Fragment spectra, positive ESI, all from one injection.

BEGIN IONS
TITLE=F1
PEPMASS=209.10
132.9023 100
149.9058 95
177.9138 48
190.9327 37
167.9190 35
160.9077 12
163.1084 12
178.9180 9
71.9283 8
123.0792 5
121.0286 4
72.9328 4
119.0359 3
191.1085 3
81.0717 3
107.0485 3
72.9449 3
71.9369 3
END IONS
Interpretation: Reads as inorganic or metal-containing ion. Retention time: 7.5 min.

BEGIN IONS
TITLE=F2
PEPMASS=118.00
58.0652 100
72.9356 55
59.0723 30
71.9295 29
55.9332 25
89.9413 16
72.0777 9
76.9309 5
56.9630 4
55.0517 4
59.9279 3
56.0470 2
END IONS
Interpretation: Reads as inorganic or metal-containing ion. Retention time: 7.5 min.

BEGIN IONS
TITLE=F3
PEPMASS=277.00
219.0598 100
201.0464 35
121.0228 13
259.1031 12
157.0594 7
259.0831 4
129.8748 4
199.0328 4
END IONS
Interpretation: Reads as inorganic or metal-containing ion. A better scan would help confirm this. Retention time: 7.5 min.

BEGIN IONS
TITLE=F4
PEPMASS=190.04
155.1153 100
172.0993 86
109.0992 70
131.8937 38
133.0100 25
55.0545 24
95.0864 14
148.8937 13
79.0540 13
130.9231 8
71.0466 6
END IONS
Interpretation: Reads as inorganic or metal-containing ion. A better scan would help confirm this. Retention time: 7.5 min.

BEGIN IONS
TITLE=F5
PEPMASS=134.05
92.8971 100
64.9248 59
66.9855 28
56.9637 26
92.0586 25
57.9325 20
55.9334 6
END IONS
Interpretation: Reads as inorganic or metal-containing ion. Retention time: 7.5 min.

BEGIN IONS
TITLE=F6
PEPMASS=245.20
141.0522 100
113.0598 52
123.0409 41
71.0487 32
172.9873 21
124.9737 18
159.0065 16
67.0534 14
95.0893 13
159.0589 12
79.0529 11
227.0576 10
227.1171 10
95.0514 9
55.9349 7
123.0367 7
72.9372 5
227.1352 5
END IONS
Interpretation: Reads as inorganic or metal-containing ion. A better scan would help confirm this. Retention time: 7.5 min.

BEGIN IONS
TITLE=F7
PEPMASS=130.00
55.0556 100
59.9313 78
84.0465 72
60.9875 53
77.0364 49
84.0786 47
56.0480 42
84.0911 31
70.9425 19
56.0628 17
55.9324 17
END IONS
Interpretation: Reads as inorganic or metal-containing ion. A better scan would help confirm this. Retention time: 7.5 min.

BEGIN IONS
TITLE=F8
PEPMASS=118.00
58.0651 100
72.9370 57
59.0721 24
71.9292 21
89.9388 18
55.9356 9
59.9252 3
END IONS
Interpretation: Reads as inorganic or metal-containing ion. Retention time: 7.5 min.

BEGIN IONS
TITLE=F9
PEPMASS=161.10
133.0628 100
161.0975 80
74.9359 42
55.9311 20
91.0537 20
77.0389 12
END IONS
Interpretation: Reads as inorganic or metal-containing ion. A better scan would help confirm this. Retention time: 7.5 min.

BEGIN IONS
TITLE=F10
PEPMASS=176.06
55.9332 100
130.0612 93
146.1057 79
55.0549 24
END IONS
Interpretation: Reads as inorganic or metal-containing ion. A better scan would help confirm this. Retention time: 7.5 min.

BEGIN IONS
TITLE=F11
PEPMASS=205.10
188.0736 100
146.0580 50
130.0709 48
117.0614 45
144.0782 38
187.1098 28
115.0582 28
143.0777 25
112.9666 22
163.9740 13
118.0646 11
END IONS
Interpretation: Reads as inorganic or metal-containing ion. A better scan would help confirm this. Retention time: 7.5 min.

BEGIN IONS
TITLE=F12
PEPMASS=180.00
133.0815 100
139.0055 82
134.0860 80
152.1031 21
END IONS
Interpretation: Reads as inorganic or metal-containing ion. A better scan would help confirm this. Retention time: 7.5 min.

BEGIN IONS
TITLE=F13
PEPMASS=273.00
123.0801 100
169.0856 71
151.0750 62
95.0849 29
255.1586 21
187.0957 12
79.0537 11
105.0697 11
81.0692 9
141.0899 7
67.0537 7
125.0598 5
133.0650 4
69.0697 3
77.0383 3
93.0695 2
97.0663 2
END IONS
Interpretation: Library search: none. No confident formula. Retention time: 7.5 min.

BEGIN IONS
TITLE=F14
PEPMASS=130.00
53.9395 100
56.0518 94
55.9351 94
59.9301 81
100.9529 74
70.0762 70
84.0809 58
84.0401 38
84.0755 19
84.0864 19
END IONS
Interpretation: Reads as inorganic or metal-containing ion. Retention time: 7.5 min.

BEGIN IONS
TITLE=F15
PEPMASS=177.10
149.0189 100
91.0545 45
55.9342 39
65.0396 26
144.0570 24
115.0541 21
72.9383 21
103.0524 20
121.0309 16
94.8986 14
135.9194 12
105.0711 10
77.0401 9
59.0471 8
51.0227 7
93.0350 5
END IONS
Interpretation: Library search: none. No confident formula. By mass alone: 51.0227 C4H3+. Retention time: 7.5 min.

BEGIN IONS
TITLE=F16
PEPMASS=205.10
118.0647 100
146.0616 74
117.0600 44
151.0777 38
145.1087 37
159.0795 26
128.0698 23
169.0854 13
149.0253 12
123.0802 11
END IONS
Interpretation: Reads as inorganic or metal-containing ion. A better scan would help confirm this. The spectrum may be mixed. Retention time: 7.5 min.

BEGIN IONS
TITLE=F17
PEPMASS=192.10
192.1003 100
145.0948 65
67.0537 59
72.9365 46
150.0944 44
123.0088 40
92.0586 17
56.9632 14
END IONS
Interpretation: Reads as inorganic or metal-containing ion. A better scan would help confirm this. Retention time: 7.5 min.

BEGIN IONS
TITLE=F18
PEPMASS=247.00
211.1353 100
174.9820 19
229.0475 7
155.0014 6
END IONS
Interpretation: Reads as inorganic or metal-containing ion. A better scan would help confirm this. Retention time: 7.5 min.

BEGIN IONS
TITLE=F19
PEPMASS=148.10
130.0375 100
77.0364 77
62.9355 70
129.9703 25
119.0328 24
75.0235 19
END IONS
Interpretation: Reads as inorganic or metal-containing ion. A better scan would help confirm this. Retention time: 7.5 min.

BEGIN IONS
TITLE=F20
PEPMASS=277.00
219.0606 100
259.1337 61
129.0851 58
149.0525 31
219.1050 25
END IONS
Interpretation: Reads as inorganic or metal-containing ion. A better scan would help confirm this. Retention time: 7.5 min.

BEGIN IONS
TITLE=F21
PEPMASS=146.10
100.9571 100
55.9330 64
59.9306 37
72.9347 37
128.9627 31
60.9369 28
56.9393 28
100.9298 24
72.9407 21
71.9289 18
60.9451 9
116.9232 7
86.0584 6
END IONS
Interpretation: Reads as inorganic or metal-containing ion. Retention time: 7.5 min.

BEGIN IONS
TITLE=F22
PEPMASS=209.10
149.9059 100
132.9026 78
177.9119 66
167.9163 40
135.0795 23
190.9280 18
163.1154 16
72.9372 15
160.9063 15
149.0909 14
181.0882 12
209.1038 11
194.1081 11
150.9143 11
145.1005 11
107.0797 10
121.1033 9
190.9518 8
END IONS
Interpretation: Reads as inorganic or metal-containing ion. Retention time: 7.5 min.

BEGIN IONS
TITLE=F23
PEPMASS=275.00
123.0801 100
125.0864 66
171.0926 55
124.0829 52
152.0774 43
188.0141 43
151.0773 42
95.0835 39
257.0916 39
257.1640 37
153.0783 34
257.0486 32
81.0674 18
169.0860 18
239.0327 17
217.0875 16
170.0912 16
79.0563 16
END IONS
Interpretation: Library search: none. No confident formula. Retention time: 7.5 min.

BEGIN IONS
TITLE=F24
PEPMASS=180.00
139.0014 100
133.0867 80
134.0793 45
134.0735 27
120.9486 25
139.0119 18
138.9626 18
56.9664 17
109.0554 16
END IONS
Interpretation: Reads as inorganic or metal-containing ion. A better scan would help confirm this. Retention time: 7.5 min.

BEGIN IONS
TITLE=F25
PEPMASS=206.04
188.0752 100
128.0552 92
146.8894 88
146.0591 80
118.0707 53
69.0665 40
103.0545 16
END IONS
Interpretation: Reads as inorganic or metal-containing ion. A better scan would help confirm this. Retention time: 7.5 min.

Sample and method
Organism: Mus musculus
Acquired on: ABI Sciex 5600 TripleTOF
Preparation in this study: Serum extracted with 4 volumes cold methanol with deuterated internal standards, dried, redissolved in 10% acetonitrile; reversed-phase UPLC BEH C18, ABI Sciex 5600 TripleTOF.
Sample metadata: treatment: none (chow diet); material: serum; genotype: wild type; chromatography: Reversed phase; ACQUITY UPLC BEH C18 (100 x 2.1mm,1.7um)
Data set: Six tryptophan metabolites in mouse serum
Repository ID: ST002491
